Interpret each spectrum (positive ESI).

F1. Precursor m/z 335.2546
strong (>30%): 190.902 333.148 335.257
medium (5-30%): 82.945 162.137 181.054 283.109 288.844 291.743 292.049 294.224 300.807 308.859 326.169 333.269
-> Best ion formula, uncertain: C19H36NaO3+. This ion alone may not settle the call. Much of the strong signal is not assigned to this ion. Retention time: 7.7 min.

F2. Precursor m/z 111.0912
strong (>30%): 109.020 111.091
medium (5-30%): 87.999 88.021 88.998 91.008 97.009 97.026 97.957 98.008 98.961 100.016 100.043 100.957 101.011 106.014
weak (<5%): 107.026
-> Best ion formula, uncertain: C6H11N2+. A better scan would help confirm this. Much of the strong signal is not assigned to this ion. Retention time: 10.0 min.

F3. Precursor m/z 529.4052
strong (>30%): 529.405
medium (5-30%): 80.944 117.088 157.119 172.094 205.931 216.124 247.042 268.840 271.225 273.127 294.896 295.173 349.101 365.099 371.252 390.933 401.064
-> Best ion formula, uncertain: C28H58NaO7+. This ion alone may not settle the call. Retention time: 8.3 min.

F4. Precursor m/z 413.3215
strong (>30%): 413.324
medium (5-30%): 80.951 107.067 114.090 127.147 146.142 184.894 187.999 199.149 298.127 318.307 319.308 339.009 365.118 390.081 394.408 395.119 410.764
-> Best ion formula, uncertain: C22H46NaO5+. This ion alone may not settle the call. Retention time: 7.7 min.

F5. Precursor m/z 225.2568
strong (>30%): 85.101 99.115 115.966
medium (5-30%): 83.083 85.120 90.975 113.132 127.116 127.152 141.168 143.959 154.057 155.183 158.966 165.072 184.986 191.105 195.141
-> The ion is C16H33+. A better scan would help confirm this. Much of the strong signal is not assigned to this ion. Retention time: 8.3 min.

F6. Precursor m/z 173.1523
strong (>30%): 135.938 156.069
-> Best ion formula, uncertain: C10H21O2+. A better scan would help confirm this. Retention time: 9.4 min.

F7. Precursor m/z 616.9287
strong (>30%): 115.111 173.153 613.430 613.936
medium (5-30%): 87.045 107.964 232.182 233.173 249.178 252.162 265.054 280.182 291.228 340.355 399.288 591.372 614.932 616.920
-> Small ions: 87.045 C4H7O2+. Retention time: 9.3 min.

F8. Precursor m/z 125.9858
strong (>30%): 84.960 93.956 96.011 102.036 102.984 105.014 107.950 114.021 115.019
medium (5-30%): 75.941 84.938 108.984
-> Probably not a sample metabolite as such: calcium adduct ion, CaC3H4NO2+. A better scan would help confirm this. Confidence 0.83. Retention time: 10.0 min.

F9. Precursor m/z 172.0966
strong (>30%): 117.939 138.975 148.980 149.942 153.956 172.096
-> Best ion formula, uncertain: C8H14NO3+. Much of the strong signal is not assigned to this ion. Retention time: 7.8 min.

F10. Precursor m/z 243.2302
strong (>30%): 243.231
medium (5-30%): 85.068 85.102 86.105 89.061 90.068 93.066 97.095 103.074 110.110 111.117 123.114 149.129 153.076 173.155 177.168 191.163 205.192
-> Best ion formula, uncertain: C15H31O2+. Retention time: 7.5 min.

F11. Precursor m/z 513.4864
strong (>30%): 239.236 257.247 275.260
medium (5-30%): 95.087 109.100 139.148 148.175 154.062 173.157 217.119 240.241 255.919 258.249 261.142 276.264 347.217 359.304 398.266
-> Best ion formula, uncertain: C32H65O4+. Much of the strong signal is not assigned to this ion. Retention time: 7.9 min.

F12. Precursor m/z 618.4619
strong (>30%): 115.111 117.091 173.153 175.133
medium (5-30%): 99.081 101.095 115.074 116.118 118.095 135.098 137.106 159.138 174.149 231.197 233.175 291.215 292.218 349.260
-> Small ions: 116.118 C5H14N3+, 99.081 C6H11O+. Retention time: 9.4 min.

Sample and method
Source: Homo sapiens
Mass spectrometer: maXis
Study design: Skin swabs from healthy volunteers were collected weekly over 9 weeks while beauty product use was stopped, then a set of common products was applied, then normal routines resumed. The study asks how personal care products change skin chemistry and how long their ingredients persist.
Treatment: personal products before study
Time: week 0
Clinical group: healthy
Method: C18 positive ESI, maXis Q-TOF
Material: skin swab, Arm
Title: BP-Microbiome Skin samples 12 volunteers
